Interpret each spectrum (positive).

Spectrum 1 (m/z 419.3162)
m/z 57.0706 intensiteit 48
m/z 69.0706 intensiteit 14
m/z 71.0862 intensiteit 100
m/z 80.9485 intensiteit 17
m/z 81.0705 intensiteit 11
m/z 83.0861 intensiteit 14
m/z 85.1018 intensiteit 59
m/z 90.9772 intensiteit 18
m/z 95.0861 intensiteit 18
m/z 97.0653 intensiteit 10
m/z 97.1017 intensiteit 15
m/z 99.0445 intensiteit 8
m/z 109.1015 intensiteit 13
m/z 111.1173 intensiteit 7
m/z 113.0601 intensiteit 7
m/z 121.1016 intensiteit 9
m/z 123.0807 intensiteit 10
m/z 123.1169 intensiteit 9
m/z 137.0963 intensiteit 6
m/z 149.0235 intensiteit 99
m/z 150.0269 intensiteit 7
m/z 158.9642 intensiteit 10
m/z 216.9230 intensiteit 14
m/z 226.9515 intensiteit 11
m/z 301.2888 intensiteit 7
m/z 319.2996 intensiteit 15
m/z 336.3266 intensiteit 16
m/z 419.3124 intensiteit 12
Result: C26H43O4+; most likely C26H42O4 as [M+H]+. No structure assigned. Class: Benzene and substituted derivatives. RT 10.2 min.
Assigned peaks: 419.3124 = C26H43O4+ precursor | 319.2996 = C22H39O+ | 149.0235 = C8H5O3+ | 137.0963 = C9H13O+ | 123.1169 = C9H15+ | 123.0807 = C8H11O+ | 121.1016 = C9H13+ | 113.0601 = C6H9O2+ | 111.1173 = C8H15+ | 109.1015 = C8H13+ | 99.0445 = C5H7O2+ | 97.1017 = C7H13+ | 97.0653 = C6H9O+ | 95.0861 = C7H11+ | 85.1018 = C6H13+ | 83.0861 = C6H11+ | 81.0705 = C6H9+ | 71.0862 = C5H11+ | 69.0706 = C5H9+ | 57.0706 = C4H9+
Possible structures for C26H42O4 [M+H]+ (probability): Maxacalcitol, C=C1C(=CC=C2CCCC3(C)C2CCC3C(C)OCCC(C)(C)O)CC(O)CC1O, p=30% | Diisononyl phthalate, CC(C)CCCCCCOC(=O)c1ccccc1C(=O)OCCCCCCC(C)C, p=21% | Bis(3,5,5-trimethylhexyl) phthalate, CC(CCOC(=O)c1ccccc1C(=O)OCCC(C)CC(C)(C)C)CC(C)(C)C, p=6% | bis(2,3-dimethylheptan-2-yl) benzene-1,2-dicarboxylate, CCCCC(C)C(C)(C)OC(=O)c1ccccc1C(=O)OC(C)(C)C(C)CCCC, p=5% | 2-(16-methylheptadecoxycarbonyl)benzoic acid, CC(C)CCCCCCCCCCCCCCCOC(=O)c1ccccc1C(=O)O, p=4% | none of these, p=34%

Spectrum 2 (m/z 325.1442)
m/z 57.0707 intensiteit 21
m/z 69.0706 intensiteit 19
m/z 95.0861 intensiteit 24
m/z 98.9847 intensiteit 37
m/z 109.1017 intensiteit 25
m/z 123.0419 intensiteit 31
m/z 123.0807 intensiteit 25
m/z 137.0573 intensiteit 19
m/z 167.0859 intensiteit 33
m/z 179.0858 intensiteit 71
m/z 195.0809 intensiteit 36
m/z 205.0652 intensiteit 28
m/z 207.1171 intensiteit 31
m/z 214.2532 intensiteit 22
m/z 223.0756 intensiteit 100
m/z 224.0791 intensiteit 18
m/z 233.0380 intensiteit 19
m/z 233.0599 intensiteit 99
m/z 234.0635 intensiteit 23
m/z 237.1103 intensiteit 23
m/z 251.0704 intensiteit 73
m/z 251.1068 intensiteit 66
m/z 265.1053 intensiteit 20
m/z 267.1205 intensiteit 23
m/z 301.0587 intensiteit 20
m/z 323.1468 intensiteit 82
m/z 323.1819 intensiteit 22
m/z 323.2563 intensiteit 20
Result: C20H21O4+; most likely C20H20O4 as [M+H]+. No structure assigned. RT 10.3 min.
Assigned peaks: 251.1068 = C17H15O2+ (C3H6O2 lost) | 251.0704 = C16H11O3+ (C4H10O lost) | 223.0756 = C15H11O2+ | 207.1171 = C16H15+ | 205.0652 = C15H9O+ | 195.0809 = C14H11O+ | 179.0858 = C14H11+ | 167.0859 = C13H11+ | 123.0807 = C8H11O+ | 109.1017 = C8H13+ | 95.0861 = C7H11+ | 69.0706 = C5H9+ | 57.0707 = C4H9+

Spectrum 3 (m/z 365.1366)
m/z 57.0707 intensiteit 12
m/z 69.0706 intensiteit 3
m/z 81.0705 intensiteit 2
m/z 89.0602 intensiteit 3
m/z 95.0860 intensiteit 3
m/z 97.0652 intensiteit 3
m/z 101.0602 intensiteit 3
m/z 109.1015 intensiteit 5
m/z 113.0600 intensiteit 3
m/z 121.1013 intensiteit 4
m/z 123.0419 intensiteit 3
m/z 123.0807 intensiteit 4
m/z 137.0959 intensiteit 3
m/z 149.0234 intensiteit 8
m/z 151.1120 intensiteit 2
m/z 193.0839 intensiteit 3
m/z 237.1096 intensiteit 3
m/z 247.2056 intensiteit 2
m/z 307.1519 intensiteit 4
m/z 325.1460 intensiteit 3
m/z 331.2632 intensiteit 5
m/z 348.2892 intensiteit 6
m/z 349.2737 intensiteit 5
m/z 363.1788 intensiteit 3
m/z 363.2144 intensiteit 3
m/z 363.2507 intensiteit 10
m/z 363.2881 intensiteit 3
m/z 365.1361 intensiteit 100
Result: Tentative composition C20H22NaO5+. RT 10.3 min.
Assigned peaks: 365.1361 = C20H22NaO5+ precursor | 193.0839 = C9H14NaO3+ | 151.1120 = C10H15O+ | 149.0234 = C8H5O3+ | 137.0959 = C9H13O+ | 123.0807 = C8H11O+ | 123.0419 = C5H8NaO2+ | 121.1013 = C9H13+ | 113.0600 = C6H9O2+ | 109.1015 = C8H13+ | 101.0602 = C5H9O2+ | 97.0652 = C6H9O+ | 95.0860 = C7H11+ | 81.0705 = C6H9+ | 69.0706 = C5H9+ | 57.0707 = C4H9+

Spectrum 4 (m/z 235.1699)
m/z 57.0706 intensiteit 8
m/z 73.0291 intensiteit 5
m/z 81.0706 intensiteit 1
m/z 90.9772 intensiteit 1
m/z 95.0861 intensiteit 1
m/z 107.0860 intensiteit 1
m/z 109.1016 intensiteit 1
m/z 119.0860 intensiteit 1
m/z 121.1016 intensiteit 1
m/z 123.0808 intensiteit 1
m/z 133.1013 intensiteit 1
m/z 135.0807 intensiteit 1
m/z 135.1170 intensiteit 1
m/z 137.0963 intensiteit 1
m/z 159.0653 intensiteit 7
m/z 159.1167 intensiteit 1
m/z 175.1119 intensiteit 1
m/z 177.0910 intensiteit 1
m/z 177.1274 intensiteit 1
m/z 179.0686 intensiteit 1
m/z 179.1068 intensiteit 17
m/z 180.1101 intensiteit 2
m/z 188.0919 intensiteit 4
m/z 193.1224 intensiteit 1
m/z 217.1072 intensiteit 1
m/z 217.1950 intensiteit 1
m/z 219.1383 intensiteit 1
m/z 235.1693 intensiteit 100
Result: C15H23O2+; most likely C15H22O2 as [M+H]+. No structure assigned. RT 10.3 min.
Assigned peaks: 235.1693 = C15H23O2+ precursor | 179.1068 = C11H15O2+ (C4H8 lost) | 177.0910 = C11H13O2+ (C4H10 lost) | 175.1119 = C12H15O+ (C3H8O lost) | 137.0963 = C9H13O+ (C6H10O lost) | 123.0808 = C8H11O+ | 121.1016 = C9H13+ | 109.1016 = C8H13+ | 107.0860 = C8H11+ | 95.0861 = C7H11+ | 81.0706 = C6H9+ | 73.0291 = C3H5O2+ | 57.0706 = C4H9+
Possible structures for C15H22O2 [M+H]+ (probability): Petasol, C=C(C)C1CC2(C)C(=CC1=O)CCC(O)C2C, p=31% | 3,5-Ditert-butyl-4-hydroxybenzaldehyde, CC(C)(C)c1cc(C=O)cc(C(C)(C)C)c1O, p=4% | 3,5-Di-tert-butylsalicylaldehyde, CC(C)(C)c1cc(C=O)c(O)c(C(C)(C)C)c1, p=3% | none of these, p=62%

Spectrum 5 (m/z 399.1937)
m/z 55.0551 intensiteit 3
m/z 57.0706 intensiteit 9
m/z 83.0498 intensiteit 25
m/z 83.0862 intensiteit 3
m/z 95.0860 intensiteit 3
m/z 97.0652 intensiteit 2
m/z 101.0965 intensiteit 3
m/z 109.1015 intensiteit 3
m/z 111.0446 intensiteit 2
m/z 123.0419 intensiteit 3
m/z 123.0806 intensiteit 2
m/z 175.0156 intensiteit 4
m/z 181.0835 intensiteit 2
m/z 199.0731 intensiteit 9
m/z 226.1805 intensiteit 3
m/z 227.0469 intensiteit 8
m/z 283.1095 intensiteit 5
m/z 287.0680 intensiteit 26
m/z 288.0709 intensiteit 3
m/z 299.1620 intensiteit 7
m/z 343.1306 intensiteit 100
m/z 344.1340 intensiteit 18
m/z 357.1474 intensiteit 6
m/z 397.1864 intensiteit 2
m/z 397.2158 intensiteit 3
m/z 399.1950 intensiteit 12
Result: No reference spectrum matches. No confident formula. Mass differences fit C4H8 to 343.1306. Low-mass fragments fit 83.0498 C5H7O+, 57.0706 C4H9+. RT 10.3 min.

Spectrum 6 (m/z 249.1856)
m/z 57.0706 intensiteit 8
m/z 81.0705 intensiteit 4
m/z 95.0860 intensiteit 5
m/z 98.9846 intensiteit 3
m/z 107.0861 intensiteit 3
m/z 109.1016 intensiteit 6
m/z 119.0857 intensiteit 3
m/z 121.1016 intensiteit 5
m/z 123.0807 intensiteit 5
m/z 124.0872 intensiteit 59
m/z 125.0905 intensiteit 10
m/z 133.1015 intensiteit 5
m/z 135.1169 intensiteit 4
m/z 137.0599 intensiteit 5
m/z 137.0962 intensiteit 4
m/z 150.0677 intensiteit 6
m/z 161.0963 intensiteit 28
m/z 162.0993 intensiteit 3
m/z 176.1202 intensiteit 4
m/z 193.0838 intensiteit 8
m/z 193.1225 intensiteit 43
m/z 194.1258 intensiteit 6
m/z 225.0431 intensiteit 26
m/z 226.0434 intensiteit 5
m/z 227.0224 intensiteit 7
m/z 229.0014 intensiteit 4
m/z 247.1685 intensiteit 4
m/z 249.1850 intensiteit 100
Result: Tentative composition C16H25O2+. RT 10.3 min.

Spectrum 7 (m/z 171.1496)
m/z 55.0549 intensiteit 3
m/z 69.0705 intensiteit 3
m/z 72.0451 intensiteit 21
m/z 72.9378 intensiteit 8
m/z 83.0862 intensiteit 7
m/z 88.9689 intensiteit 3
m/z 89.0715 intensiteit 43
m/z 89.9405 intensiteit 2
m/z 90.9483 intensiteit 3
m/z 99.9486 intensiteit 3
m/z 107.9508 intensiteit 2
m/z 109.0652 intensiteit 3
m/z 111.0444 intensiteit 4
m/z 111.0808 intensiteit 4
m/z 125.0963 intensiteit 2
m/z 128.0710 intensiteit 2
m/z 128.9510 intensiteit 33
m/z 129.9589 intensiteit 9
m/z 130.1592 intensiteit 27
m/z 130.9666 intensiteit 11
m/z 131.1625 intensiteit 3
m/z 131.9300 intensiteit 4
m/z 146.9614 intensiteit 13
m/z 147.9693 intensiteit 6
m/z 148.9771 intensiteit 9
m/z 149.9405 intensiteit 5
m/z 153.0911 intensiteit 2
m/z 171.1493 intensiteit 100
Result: C9H19N2O+; most likely C9H18N2O as [M+H]+. No structure assigned. RT 10.4 min.

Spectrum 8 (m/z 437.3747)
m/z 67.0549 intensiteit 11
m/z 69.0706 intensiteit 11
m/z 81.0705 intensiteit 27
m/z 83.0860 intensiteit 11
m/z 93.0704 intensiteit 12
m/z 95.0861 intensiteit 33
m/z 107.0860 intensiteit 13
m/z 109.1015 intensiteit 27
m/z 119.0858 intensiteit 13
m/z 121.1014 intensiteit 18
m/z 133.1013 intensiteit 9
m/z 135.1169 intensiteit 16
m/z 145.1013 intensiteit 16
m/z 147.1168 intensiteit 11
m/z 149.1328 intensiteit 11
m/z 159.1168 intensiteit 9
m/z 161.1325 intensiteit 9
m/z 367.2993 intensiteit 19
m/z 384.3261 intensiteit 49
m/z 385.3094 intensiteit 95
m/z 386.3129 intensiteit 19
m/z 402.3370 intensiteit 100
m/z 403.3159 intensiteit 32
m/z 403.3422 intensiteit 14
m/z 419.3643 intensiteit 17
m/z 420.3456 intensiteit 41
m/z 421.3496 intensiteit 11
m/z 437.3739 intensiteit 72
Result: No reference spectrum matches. No confident formula. Mass differences fit H2O to 419.3643, H2O + NH3 to 402.3370. Low-mass fragments fit 161.1325 C12H17+, 149.1328 C11H17+, 147.1168 C11H15+, 145.1013 C11H13+, 135.1169 C10H15+, 133.1013 C10H13+, 121.1014 C9H13+, 119.0858 C9H11+, 109.1015 C8H13+, 107.0860 C8H11+, 95.0861 C7H11+, 93.0704 C7H9+, 83.0860 C6H11+, 81.0705 C6H9+, 69.0706 C5H9+, 67.0549 C5H7+. RT 10.4 min.

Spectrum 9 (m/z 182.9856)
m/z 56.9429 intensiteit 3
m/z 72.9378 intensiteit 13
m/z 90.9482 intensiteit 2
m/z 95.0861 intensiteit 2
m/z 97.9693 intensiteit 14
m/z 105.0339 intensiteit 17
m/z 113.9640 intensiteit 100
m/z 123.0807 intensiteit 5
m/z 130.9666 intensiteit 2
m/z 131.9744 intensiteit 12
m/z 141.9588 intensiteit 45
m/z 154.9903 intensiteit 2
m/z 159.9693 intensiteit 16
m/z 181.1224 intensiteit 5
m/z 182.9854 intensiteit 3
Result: Reads as inorganic or metal-containing ion. RT 10.4 min.

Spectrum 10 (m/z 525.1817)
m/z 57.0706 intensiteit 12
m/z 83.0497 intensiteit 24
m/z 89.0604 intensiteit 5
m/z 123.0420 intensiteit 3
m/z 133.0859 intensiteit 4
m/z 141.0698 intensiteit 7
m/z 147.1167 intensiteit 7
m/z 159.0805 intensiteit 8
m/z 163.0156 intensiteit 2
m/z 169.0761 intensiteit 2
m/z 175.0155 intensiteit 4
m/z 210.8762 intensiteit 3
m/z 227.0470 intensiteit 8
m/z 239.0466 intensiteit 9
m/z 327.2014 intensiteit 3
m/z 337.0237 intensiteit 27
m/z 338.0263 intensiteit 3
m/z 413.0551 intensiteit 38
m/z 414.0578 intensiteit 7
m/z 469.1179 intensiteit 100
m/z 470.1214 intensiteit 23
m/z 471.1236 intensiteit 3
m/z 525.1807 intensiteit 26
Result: C25H35O8P2+; most likely C25H34O8P2 as [M+H]+. No structure assigned. RT 10.4 min.
Assigned peaks: 525.1807 = C25H35O8P2+ precursor | 469.1179 = C21H27O8P2+ (C4H8 lost) | 413.0551 = C17H19O8P2+ | 337.0237 = C11H15O8P2+ | 227.0470 = C10H12O4P+ | 159.0805 = C11H11O+ | 147.1167 = C11H15+ | 141.0698 = C11H9+ | 89.0604 = C4H9O2+ | 83.0497 = C5H7O+ | 57.0706 = C4H9+
Possible structures for C25H34O8P2 [M+H]+ (probability): CC(C)(C)c1ccc(OP2(=O)OCC3(CO2)COP(=O)(Oc2ccc(C(C)(C)C)cc2)OC3)cc1 (in silico), p=12% | CC(C)(C)c1ccccc1OP1(=O)OCC2(CO1)COP(=O)(Oc1ccccc1C(C)(C)C)OC2 (in silico), p=5% | none of these, p=83%

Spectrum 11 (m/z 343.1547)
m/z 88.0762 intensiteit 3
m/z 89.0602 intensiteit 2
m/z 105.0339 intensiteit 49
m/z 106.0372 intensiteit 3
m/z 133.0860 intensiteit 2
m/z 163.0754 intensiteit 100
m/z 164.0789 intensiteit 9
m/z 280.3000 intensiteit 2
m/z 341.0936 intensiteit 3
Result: Tentatively Di(propylene glycol) dibenzoate, CC(COCC(C)OC(=O)c1ccccc1)OC(=O)c1ccccc1 (C20H22O5, [M+H]+). RT 10.4 min.
Assigned peaks: 163.0754 = C10H11O2+ | 105.0339 = C7H5O+
Possible structures for C20H22O5 [M+H]+ (probability): Di(propylene glycol) dibenzoate, CC(COCC(C)OC(=O)c1ccccc1)OC(=O)c1ccccc1, p=60% | 2-(2-benzoyloxypropoxy)propyl benzoate, CC(COC(=O)c1ccccc1)OCC(C)OC(=O)c1ccccc1, p=11% | 3-(3-benzoyloxypropoxy)propyl benzoate, O=C(OCCCOCCCOC(=O)c1ccccc1)c1ccccc1, p=10% | 2-(1-benzoyloxypropan-2-yloxy)propyl benzoate, CC(COC(=O)c1ccccc1)OC(C)COC(=O)c1ccccc1, p=9% | none of these, p=10%

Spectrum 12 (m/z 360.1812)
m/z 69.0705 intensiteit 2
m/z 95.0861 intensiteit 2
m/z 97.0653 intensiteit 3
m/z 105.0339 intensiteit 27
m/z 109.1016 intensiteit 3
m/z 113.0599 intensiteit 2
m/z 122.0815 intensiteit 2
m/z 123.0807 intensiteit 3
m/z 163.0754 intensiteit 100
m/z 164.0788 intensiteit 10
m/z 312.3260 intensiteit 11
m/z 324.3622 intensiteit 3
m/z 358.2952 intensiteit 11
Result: Tentatively Di(propylene glycol) dibenzoate, CC(COCC(C)OC(=O)c1ccccc1)OC(=O)c1ccccc1 (C20H22O5, [M+NH4]+). Class: Benzene and substituted derivatives. RT 10.4 min.
Assigned peaks: 163.0754 = C10H11O2+ | 105.0339 = C7H5O+
Possible structures for C20H22O5 [M+NH4]+ (probability): Di(propylene glycol) dibenzoate, CC(COCC(C)OC(=O)c1ccccc1)OC(=O)c1ccccc1, p=60% | 2-(2-benzoyloxypropoxy)propyl benzoate, CC(COC(=O)c1ccccc1)OCC(C)OC(=O)c1ccccc1, p=14% | 2-(1-benzoyloxypropan-2-yloxy)propyl benzoate, CC(COC(=O)c1ccccc1)OC(C)COC(=O)c1ccccc1, p=6% | 3-(3-benzoyloxypropoxy)propyl benzoate, O=C(OCCCOCCCOC(=O)c1ccccc1)c1ccccc1, p=4% | none of these, p=16%

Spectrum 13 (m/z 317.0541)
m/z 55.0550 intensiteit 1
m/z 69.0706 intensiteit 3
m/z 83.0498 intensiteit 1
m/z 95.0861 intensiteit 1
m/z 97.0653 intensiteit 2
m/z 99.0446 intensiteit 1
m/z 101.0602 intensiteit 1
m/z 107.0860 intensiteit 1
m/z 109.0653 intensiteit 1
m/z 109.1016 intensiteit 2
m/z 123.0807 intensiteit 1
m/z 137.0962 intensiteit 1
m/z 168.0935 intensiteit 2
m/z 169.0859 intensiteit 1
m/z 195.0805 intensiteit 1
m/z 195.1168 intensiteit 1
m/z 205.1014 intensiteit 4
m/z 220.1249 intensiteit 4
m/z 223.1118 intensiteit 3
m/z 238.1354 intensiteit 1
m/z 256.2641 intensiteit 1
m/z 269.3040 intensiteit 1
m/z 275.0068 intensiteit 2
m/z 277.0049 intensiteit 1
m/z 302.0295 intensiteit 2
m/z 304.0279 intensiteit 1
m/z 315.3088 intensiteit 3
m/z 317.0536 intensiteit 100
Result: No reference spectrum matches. No confident formula. Mass differences fit C3H6 to 275.0068. Low-mass fragments fit 137.0962 C9H13O+, 123.0807 C8H11O+, 109.1016 C8H13+, 109.0653 C7H9O+, 107.0860 C8H11+, 101.0602 C5H9O2+, 99.0446 C5H7O2+, 97.0653 C6H9O+, 95.0861 C7H11+, 83.0498 C5H7O+, 69.0706 C5H9+, 55.0550 C4H7+. RT 10.4 min.

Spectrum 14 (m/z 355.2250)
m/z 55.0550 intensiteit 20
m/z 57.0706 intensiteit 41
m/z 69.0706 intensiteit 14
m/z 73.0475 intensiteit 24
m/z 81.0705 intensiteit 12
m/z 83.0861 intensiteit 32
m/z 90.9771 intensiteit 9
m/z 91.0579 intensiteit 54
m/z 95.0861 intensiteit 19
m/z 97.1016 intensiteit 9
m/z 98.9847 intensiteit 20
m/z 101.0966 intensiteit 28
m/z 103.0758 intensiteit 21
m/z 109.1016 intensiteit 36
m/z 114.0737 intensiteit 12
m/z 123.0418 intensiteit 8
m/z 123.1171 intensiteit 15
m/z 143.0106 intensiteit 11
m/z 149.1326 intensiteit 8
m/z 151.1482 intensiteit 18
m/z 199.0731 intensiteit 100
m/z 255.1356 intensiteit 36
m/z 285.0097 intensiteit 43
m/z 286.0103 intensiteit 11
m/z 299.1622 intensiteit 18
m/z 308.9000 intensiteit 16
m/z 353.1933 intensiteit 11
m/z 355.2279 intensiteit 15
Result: C16H36O6P+; most likely C16H35O6P as [M+H]+. No structure assigned. RT 10.4 min.
Assigned peaks: 355.2279 = C16H36O6P+ precursor | 299.1622 = C12H28O6P+ (C4H8 lost) | 255.1356 = C10H24O5P+ | 199.0731 = C6H16O5P+ | 151.1482 = C11H19+ | 149.1326 = C11H17+ | 143.0106 = C2H8O5P+ | 123.1171 = C9H15+ | 109.1016 = C8H13+ | 103.0758 = C5H11O2+ | 101.0966 = C6H13O+ | 98.9847 = H4O4P+ | 97.1016 = C7H13+ | 95.0861 = C7H11+ | 83.0861 = C6H11+ | 81.0705 = C6H9+ | 69.0706 = C5H9+ | 57.0706 = C4H9+ | 55.0550 = C4H7+
Possible structures for C16H35O6P [M+H]+ (probability): CCCCOCCOP(=O)(OCCCC)OCCOCCCC (in silico), p=17% | none of these, p=83%

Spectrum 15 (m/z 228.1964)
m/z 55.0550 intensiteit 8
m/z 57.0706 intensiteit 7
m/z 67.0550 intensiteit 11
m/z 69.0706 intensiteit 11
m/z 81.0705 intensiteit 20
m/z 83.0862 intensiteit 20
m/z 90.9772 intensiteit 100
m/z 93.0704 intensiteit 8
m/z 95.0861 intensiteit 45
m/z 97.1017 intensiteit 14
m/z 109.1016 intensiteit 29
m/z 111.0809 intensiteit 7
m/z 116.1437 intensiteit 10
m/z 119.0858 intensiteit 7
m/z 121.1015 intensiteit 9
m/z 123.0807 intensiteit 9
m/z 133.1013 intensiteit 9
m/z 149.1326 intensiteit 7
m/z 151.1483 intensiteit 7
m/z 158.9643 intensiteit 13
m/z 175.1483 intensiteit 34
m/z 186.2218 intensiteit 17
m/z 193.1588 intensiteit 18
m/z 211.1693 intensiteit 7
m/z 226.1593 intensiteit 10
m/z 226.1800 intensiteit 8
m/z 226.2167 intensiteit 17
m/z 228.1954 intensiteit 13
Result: The ion is C13H26NO2+. RT 10.4 min.
Assigned peaks: 228.1954 = C13H26NO2+ precursor | 211.1693 = C13H23O2+ (NH3 lost) | 193.1588 = C13H21O+ (H2O + NH3 lost) | 175.1483 = C13H19+ (2 H2O + NH3 lost) | 151.1483 = C11H19+ (C2H7NO2 lost) | 149.1326 = C11H17+ (C2H9NO2 lost) | 133.1013 = C10H13+ (C3H13NO2 lost) | 123.0807 = C8H11O+ | 121.1015 = C9H13+ | 119.0858 = C9H11+ | 116.1437 = C7H18N+ | 111.0809 = C7H11O+ | 109.1016 = C8H13+ | 97.1017 = C7H13+ | 95.0861 = C7H11+ | 93.0704 = C7H9+ | 83.0862 = C6H11+ | 81.0705 = C6H9+ | 69.0706 = C5H9+ | 67.0550 = C5H7+ | 57.0706 = C4H9+ | 55.0550 = C4H7+

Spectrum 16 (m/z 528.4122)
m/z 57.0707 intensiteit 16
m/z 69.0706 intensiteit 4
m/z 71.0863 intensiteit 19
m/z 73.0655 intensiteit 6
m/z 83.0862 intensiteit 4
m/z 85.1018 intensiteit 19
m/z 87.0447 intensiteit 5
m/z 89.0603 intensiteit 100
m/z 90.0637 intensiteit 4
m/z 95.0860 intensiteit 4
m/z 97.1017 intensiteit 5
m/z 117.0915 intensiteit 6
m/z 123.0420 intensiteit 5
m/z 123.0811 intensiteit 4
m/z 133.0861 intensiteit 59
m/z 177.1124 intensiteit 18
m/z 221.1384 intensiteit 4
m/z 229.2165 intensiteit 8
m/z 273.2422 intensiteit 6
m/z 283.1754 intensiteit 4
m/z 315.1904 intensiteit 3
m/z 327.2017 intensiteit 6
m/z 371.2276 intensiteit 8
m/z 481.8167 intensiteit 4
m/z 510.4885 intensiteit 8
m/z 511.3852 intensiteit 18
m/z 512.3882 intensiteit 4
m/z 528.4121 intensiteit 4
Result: Tentatively CCCCCCCCCCOCCOCCOCCOCCOCCOCCOCCOCCO or a related isomer (C26H54O9, [M+NH4]+). Class: Organooxygen compounds. RT 10.5 min.
Assigned peaks: 528.4121 = C26H58NO9+ precursor | 511.3852 = C26H55O9+ (NH3 lost) | 371.2276 = C16H35O9+ | 327.2017 = C14H31O8+ | 229.2165 = C14H29O2+ | 177.1124 = C8H17O4+ | 133.0861 = C6H13O3+ | 123.0811 = C8H11O+ | 117.0915 = C6H13O2+ | 97.1017 = C7H13+ | 89.0603 = C4H9O2+ | 87.0447 = C4H7O2+ | 85.1018 = C6H13+ | 83.0862 = C6H11+ | 73.0655 = C4H9O+ | 71.0863 = C5H11+ | 69.0706 = C5H9+ | 57.0707 = C4H9+
Possible structures for C26H54O9 [M+NH4]+ (probability): CCCCCCCCCCOCCOCCOCCOCCOCCOCCOCCOCCO, p=69% | none of these, p=31%

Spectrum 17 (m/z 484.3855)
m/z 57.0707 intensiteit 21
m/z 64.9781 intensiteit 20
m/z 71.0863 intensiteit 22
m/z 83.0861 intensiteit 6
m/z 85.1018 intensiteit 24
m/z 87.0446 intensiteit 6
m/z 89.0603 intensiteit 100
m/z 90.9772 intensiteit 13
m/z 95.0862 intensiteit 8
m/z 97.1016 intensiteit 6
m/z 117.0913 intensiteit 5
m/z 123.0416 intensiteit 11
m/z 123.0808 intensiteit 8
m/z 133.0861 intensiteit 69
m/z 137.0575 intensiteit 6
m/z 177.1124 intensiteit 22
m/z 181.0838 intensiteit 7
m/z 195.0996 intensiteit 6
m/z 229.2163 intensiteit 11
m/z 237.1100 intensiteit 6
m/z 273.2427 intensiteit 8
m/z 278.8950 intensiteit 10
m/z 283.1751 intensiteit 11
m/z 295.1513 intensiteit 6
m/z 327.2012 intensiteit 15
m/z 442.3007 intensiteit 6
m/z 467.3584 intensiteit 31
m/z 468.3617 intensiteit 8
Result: Tentatively CCCCCCCCCCOCCOCCOCCOCCOCCOCCOCCO or a related isomer (C24H50O8, [M+NH4]+). Class: Organooxygen compounds. RT 10.5 min.
Assigned peaks: 467.3584 = C24H51O8+ (NH3 lost) | 283.1751 = C12H27O7+ | 229.2163 = C14H29O2+ | 177.1124 = C8H17O4+ | 133.0861 = C6H13O3+ | 123.0808 = C8H11O+ | 117.0913 = C6H13O2+ | 97.1016 = C7H13+ | 95.0862 = C7H11+ | 89.0603 = C4H9O2+ | 87.0446 = C4H7O2+ | 85.1018 = C6H13+ | 83.0861 = C6H11+ | 71.0863 = C5H11+ | 57.0707 = C4H9+
Possible structures for C24H50O8 [M+NH4]+ (probability): CCCCCCCCCCOCCOCCOCCOCCOCCOCCOCCO, p=64% | none of these, p=36%

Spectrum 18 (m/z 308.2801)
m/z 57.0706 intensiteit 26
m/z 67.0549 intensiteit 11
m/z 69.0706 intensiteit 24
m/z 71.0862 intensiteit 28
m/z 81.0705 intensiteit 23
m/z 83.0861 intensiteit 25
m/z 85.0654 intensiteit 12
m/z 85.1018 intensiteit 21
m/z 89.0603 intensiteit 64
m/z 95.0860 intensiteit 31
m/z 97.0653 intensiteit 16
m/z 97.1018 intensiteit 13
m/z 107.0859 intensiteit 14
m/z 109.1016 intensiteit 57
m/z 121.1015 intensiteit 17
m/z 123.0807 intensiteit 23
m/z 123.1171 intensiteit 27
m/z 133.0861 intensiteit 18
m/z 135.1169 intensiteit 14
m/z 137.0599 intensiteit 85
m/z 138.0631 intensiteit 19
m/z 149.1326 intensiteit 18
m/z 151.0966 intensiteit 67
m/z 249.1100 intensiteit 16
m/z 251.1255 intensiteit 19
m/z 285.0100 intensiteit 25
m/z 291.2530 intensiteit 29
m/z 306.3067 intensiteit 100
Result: Tentative composition C16H38NO4+. This scan alone may not settle the call. RT 10.5 min.
Assigned peaks: 291.2530 = C16H35O4+ (NH3 lost) | 151.0966 = C6H15O4+ | 149.1326 = C11H17+ | 135.1169 = C10H15+ | 123.1171 = C9H15+ | 123.0807 = C8H11O+ | 121.1015 = C9H13+ | 109.1016 = C8H13+ | 107.0859 = C8H11+ | 97.1018 = C7H13+ | 97.0653 = C6H9O+ | 95.0860 = C7H11+ | 85.1018 = C6H13+ | 85.0654 = C5H9O+ | 83.0861 = C6H11+ | 81.0705 = C6H9+ | 71.0862 = C5H11+ | 69.0706 = C5H9+ | 67.0549 = C5H7+ | 57.0706 = C4H9+
Possible structures for C16H34O4 [M+NH4]+ (probability): 2-[2-(2-decoxyethoxy)ethoxy]ethanol, CCCCCCCCCCOCCOCCOCCO, p=28% | none of these, p=72%

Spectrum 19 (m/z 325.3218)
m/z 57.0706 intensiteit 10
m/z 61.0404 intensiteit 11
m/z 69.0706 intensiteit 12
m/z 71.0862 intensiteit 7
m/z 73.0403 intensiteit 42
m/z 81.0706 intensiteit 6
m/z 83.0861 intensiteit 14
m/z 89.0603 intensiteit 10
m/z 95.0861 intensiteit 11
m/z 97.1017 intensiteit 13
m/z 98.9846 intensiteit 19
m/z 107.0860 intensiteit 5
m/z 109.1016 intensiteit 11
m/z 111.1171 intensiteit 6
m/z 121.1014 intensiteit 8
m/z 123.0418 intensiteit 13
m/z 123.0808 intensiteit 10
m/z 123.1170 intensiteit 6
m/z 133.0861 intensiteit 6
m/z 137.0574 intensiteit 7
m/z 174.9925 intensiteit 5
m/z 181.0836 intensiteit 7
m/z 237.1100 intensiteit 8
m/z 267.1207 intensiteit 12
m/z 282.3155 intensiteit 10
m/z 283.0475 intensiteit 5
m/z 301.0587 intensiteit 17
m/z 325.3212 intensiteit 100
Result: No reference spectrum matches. No confident formula. Mass differences fit HNCO to 282.3155. Low-mass fragments fit 123.1170 C9H15+, 123.0808 C8H11O+, 121.1014 C9H13+, 111.1171 C8H15+, 109.1016 C8H13+, 107.0860 C8H11+, 97.1017 C7H13+, 95.0861 C7H11+, 89.0603 C4H9O2+, 83.0861 C6H11+, 81.0706 C6H9+, 73.0403 C2H5N2O+, 71.0862 C5H11+, 69.0706 C5H9+, 57.0706 C4H9+. RT 10.5 min.

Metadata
Acquired on: Q Exactive HF-X
Run details: run type: blank; method: positive mode, MS2, Q Exactive HF-X
Study: DOM Interlab-LCMS 2021 - lab 18
Tags: DOM, Interlab LCMS
